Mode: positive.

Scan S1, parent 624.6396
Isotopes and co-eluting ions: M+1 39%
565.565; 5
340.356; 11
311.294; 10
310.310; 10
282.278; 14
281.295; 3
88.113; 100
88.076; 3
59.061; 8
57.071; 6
Low-mass fragments fit 88.113 C5H14N+, 59.061 C2H7N2+, 57.071 C4H9+. Formula: undetermined. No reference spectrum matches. Observed at 845 s. CE 40.

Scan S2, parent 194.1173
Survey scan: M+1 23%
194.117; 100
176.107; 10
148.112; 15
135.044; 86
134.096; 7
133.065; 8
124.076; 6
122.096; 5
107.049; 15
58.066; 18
[M]+ of C11H16NO2; best candidate, uncertain: (4-carboxyphenyl)methyl-trimethylazanium, C[N+](C)(C)Cc1ccc(C(=O)O)cc1. (p = 0.54). Observed at 838 s. CE 40.
Possible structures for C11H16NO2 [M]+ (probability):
(4-carboxyphenyl)methyl-trimethylazanium, C[N+](C)(C)Cc1ccc(C(=O)O)cc1, p=54%
(3-carboxyphenyl)methyl-trimethylazanium, C[N+](C)(C)Cc1cccc(C(=O)O)c1, p=6%
none of these, p=40%
Peak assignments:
58.066: C3H8N+
107.049: C7H7O+ (C4H9NO lost)
122.096: C8H12N+ (C3H4O2 lost)
124.076: C7H10NO+ (C4H6O lost)
133.065: C9H9O+ (C2H7NO lost)
134.096: C9H12N+ (C2H4O2 lost)
135.044: C8H7O2+ (C3H9N lost)
148.112: C10H14N+ (CH2O2 lost)
176.107: C11H14NO+ (H2O lost)
194.117: precursor

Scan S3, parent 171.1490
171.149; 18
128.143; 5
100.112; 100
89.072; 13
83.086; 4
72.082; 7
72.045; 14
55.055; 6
C9H19N2O+; most likely C9H18N2O as [M+H]+. No structure assigned. (p = 0.88) The spectrum may be mixed. Observed at 833 s. CE 40.
Peak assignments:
55.055: C4H7+
72.045: C3H6NO+ (C6H13N lost)
72.082: C4H10N+ (C5H9NO lost)
89.072: C3H9N2O+ (C6H10 lost)
100.112: C6H14N+ (C3H5NO lost)
128.143: C8H18N+ (HNCO lost)
171.149: precursor

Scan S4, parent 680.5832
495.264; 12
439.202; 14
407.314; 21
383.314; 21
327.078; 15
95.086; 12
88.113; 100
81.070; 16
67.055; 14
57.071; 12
Best ion formula, uncertain: C41H78NO6+. (p = 0.80) The spectrum may be mixed. Observed at 841 s. CE 40.
Peak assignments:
57.071: C4H9+
67.055: C5H7+
81.070: C6H9+
95.086: C7H11+

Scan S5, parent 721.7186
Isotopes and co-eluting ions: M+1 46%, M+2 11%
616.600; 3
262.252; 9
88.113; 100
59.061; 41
Low-mass fragments fit 88.113 C5H14N+, 59.061 C2H7N2+. Tentative formulas, best first: C46H93N2O3+, score 0.47. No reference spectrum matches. Observed at 839 s. CE 40.

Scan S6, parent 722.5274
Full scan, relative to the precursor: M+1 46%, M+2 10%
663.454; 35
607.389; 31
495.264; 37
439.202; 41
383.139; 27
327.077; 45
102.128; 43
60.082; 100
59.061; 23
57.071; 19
Losses from the precursor: C3H9N to 663.454. Low-mass fragments fit 102.128 C6H16N+, 60.082 C3H10N+, 59.061 C2H7N2+, 57.071 C4H9+. Formula: undetermined. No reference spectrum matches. Observed at 815 s. CE 40.

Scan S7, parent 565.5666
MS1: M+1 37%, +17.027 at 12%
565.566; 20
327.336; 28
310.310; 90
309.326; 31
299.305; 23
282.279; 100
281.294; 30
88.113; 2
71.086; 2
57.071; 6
[M+H]+ of C36H72N2O2; probably N-[2-(hexadecanoylamino)ethyl]octadecanamide, CCCCCCCCCCCCCCCCCC(=O)NCCNC(=O)CCCCCCCCCCCCCCC or a near isomer. Class: Fatty Acyls. (p = 0.73). Observed at 830 s. CE 40.
Possible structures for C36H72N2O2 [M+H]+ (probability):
N-[2-(hexadecanoylamino)ethyl]octadecanamide, CCCCCCCCCCCCCCCCCC(=O)NCCNC(=O)CCCCCCCCCCCCCCC, p=73%
none of these, p=27%
Peak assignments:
57.071: C4H9+
281.294: C18H37N2+
282.279: C18H36NO+
299.305: C18H39N2O+
309.326: C20H41N2+
310.310: C20H40NO+
327.336: C20H43N2O+
565.566: precursor

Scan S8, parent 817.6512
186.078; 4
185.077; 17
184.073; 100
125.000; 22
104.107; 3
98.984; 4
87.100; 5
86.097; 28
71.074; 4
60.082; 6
Lipid PC 38:1 (C46H90NO8P, [M+H]+); chains and positions are not fixed. What was isolated is the M+1 isotope of that ion. (p = 0.92) The spectrum may be mixed. Observed at 823 s. CE 40.

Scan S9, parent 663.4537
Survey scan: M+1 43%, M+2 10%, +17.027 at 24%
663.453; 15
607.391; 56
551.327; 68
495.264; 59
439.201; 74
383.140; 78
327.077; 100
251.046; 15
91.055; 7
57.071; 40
Losses from the precursor: C4H8 to 607.391. Low-mass fragments fit 91.055 C7H7+, 57.071 C4H9+. Formula: undetermined. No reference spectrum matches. Observed at 814 s. CE 40.

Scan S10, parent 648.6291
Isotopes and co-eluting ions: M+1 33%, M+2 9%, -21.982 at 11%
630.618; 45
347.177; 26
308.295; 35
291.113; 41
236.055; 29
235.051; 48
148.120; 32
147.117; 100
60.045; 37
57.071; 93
Tentatively the lipid Cer 42:1;O3 (C42H83NO4, [M+H-H2O]+). (p = 0.67). Observed at 834 s. CE 40.
Peak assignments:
57.071: C4H9+
60.045: C2H6NO+
147.117: C11H15+
308.295: C20H38NO+
630.618: C42H80NO2+ (H2O lost)

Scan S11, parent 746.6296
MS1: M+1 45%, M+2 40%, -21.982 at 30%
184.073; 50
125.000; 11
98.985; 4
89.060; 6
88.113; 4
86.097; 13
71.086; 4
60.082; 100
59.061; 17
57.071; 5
Low-mass fragments fit 89.060 C4H9O2+, 86.097 C5H12N+, 60.082 C3H10N+, 59.061 C2H7N2+, 57.071 C4H9+. Formula: undetermined. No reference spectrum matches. Observed at 825 s. CE 40.

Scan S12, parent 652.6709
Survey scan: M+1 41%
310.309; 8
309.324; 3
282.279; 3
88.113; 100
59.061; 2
Low-mass fragments fit 88.113 C5H14N+. Tentative formulas, best first: C46H86N+, score 0.26; C41H86N3O2+, score 0.11. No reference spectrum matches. Observed at 845 s. CE 40.

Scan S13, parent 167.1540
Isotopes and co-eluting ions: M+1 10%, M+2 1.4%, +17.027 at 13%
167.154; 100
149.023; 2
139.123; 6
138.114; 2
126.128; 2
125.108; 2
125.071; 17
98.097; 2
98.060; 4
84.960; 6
Best ion formula, uncertain: C10H19N2+. Observed at 812 s. CE 40.

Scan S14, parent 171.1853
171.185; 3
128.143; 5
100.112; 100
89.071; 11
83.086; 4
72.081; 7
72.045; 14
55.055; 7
C10H23N2+; most likely C10H22N2 as [M+H]+. No structure assigned. (p = 0.89) The spectrum may be mixed. Observed at 838 s. CE 40.
Peak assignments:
55.055: C4H7+
72.081: C4H10N+ (C6H13N lost)
100.112: C6H14N+ (C4H9N lost)
128.143: C8H18N+ (C2H5N lost)
171.185: precursor

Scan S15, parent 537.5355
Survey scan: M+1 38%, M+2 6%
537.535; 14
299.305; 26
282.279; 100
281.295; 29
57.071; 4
[M+H]+ of C34H68N2O2; a weak lead is N-[2-(hexadecanoylamino)ethyl]hexadecanamide, CCCCCCCCCCCCCCCC(=O)NCCNC(=O)CCCCCCCCCCCCCCC or something close to it. Class: Fatty Acyls. (p = 0.51). Observed at 832 s. CE 40.
Possible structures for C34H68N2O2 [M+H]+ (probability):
N-[2-(hexadecanoylamino)ethyl]hexadecanamide, CCCCCCCCCCCCCCCC(=O)NCCNC(=O)CCCCCCCCCCCCCCC, p=42%
2-hexyl-N-[2-(2-hexyldecanoylamino)ethyl]decanamide, CCCCCCCCC(CCCCCC)C(=O)NCCNC(=O)C(CCCCCC)CCCCCCCC, p=4%
none of these, p=54%
Peak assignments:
57.071: C4H9+
281.295: C18H37N2+
282.279: C18H36NO+
299.305: C18H39N2O+
537.535: precursor

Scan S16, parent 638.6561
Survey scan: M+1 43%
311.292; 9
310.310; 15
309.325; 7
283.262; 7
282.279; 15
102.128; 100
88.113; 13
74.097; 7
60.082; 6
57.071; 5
Low-mass fragments fit 102.128 C6H16N+, 88.113 C5H14N+, 74.097 C4H12N+, 60.082 C3H10N+, 57.071 C4H9+. Tentative formulas, best first: C45H84N+, score 0.14. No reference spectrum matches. Observed at 830 s. CE 40.

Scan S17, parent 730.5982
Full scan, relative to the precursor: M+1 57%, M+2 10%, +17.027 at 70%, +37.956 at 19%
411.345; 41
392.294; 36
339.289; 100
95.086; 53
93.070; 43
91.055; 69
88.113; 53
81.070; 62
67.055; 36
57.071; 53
Best ion formula, uncertain: C45H80NO6+. The call may need more than this one scan. (p = 0.75). Observed at 831 s. CE 40.
Peak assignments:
57.071: C4H9+
67.055: C5H7+
81.070: C6H9+
91.055: C7H7+
93.070: C7H9+
95.086: C7H11+
339.289: C21H39O3+

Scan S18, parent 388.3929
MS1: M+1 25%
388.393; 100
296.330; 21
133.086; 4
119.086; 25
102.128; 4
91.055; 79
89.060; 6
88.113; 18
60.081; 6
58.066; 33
[M]+ of C27H50N; probably N-Benzyldimethylstearyl ammonium, CCCCCCCCCCCCCCCCCC[N+](C)(C)Cc1ccccc1 or a near isomer. (p = 0.80). Observed at 836 s. CE 40.
Possible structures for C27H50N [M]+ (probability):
N-Benzyldimethylstearyl ammonium, CCCCCCCCCCCCCCCCCC[N+](C)(C)Cc1ccccc1, p=80%
hexadecyl-dimethyl-(1-phenylpropan-2-yl)azanium, CCCCCCCCCCCCCCCC[N+](C)(C)C(C)Cc1ccccc1, p=12%
none of these, p=8%
Peak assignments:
58.066: C3H8N+
60.081: C3H10N+
88.113: C5H14N+
91.055: C7H7+
102.128: C6H16N+
119.086: C9H11+
388.393: precursor

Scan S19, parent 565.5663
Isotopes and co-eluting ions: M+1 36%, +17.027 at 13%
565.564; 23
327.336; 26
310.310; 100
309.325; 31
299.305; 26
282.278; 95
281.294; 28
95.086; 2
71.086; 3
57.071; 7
[M+H]+ of C36H72N2O2; probably N-[2-(hexadecanoylamino)ethyl]octadecanamide, CCCCCCCCCCCCCCCCCC(=O)NCCNC(=O)CCCCCCCCCCCCCCC or a near isomer. (p = 0.73). Observed at 812 s. CE 40.
Possible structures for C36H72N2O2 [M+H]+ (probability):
N-[2-(hexadecanoylamino)ethyl]octadecanamide, CCCCCCCCCCCCCCCCCC(=O)NCCNC(=O)CCCCCCCCCCCCCCC, p=73%
none of these, p=27%
Peak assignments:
57.071: C4H9+
282.278: C18H36NO+
299.305: C18H39N2O+
310.310: C20H40NO+
327.336: C20H43N2O+
565.564: precursor

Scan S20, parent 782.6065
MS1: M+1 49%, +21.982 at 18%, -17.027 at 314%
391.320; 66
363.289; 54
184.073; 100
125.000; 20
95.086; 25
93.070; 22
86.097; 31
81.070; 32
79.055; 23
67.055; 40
Best ion formula, uncertain: C45H85NO7P+. (p = 0.53). Observed at 821 s. CE 40.
Peak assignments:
67.055: C5H7+
79.055: C6H7+
81.070: C6H9+
86.097: C5H12N+
93.070: C7H9+
95.086: C7H11+
125.000: C2H6O4P+
184.073: C5H15NO4P+
363.289: C23H39O3+
391.320: C25H43O3+

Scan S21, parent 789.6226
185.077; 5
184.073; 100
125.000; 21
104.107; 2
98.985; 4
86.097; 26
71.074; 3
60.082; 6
Probably PC 36:1, C44H86NO8P, as [M+H]+. What was isolated is the M+1 isotope of that ion. (p = 0.82) The spectrum may be mixed. Observed at 827 s. CE 40.

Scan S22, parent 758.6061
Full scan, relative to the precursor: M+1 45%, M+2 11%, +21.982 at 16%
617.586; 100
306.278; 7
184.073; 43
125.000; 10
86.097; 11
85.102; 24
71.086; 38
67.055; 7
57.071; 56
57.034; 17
Tentative formulas, best first: C43H85NO7P+, score 0.88. The first would be C43H84NO7P as [M+H]+. Under C43H85NO7P+: fragment formulas: 617.586 C41H77O3+, 184.073 C5H15NO4P+, 125.000 C2H6O4P+, 86.097 C5H12N+, 85.102 C6H13+, 71.086 C5H11+, 67.055 C5H7+, 57.071 C4H9+, 57.034 C3H5O+. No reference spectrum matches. Observed at 817 s. CE 40.

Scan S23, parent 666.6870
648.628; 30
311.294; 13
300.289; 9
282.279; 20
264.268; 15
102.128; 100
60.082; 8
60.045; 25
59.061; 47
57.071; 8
Low-mass fragments fit 102.128 C6H16N+, 60.082 C3H10N+, 60.045 C2H6NO+, 59.061 C2H7N2+, 57.071 C4H9+. Formula: undetermined. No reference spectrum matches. The spectrum may be mixed. Observed at 832 s. CE 40.

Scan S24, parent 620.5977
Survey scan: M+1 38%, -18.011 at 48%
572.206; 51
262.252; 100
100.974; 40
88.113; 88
Best ion formula, uncertain: C40H78NO3+. (p = 0.64). Observed at 829 s. CE 40.
Peak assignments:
88.113: C5H14N+
262.252: C18H32N+

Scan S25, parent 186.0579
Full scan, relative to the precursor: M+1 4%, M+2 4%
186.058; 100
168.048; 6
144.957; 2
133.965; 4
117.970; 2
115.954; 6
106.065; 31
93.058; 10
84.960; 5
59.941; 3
Best ion formula, uncertain: C8H12NO2S+. The call may need more than this one scan. (p = 0.65). Observed at 843 s. CE 40.
Peak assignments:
93.058: C6H7N+•
106.065: C7H8N+ (CH4O2S lost)
168.048: C8H10NOS+ (H2O lost)
186.058: precursor

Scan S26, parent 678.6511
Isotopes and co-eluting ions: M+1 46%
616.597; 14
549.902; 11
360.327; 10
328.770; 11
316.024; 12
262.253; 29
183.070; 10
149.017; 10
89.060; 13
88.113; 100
Low-mass fragments fit 89.060 C4H9O2+, 88.113 C5H14N+. Tentative formulas, best first: C42H84N3O3+, score 0.46; C47H84NO+, score 0.37. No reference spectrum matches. Observed at 840 s. CE 40.

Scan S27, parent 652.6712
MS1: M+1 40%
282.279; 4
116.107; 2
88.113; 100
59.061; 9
Low-mass fragments fit 88.113 C5H14N+, 59.061 C2H7N2+. Tentative formulas, best first: C46H86N+, score 0.24; C41H86N3O2+, score 0.11. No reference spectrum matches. Observed at 812 s. CE 40.

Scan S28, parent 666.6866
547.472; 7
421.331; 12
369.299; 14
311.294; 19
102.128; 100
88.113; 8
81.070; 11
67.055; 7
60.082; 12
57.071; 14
Low-mass fragments fit 102.128 C6H16N+, 88.113 C5H14N+, 81.070 C6H9+, 67.055 C5H7+, 60.082 C3H10N+, 57.071 C4H9+. Tentative formulas, best first: C47H88N+, score 0.12. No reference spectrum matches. The spectrum may be mixed. Observed at 813 s. CE 40.

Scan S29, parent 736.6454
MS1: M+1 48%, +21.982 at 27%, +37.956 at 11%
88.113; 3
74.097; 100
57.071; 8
Best ion formula, uncertain: C45H86NO6+. (p = 0.67). Observed at 830 s. CE 40.
Peak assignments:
57.071: C4H9+
74.097: C4H12N+

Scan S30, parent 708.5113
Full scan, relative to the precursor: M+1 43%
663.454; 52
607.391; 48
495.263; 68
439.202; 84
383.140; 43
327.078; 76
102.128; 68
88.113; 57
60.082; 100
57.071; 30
Losses from the precursor: C2H7N to 663.454. Low-mass fragments fit 102.128 C6H16N+, 88.113 C5H14N+, 60.082 C3H10N+, 57.071 C4H9+. Formula: undetermined. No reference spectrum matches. Observed at 818 s. CE 40.

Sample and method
Organism: Mus musculus
Instrument: Thermo Q Exactive Plus Orbitrap
Time: 2 weeks post-surgery
Material: heart
Treatment: sham surgery (control)
Genotype: Fgf21 floxed control (wild type)
Method: positive ion mode, reversed phase C18
Data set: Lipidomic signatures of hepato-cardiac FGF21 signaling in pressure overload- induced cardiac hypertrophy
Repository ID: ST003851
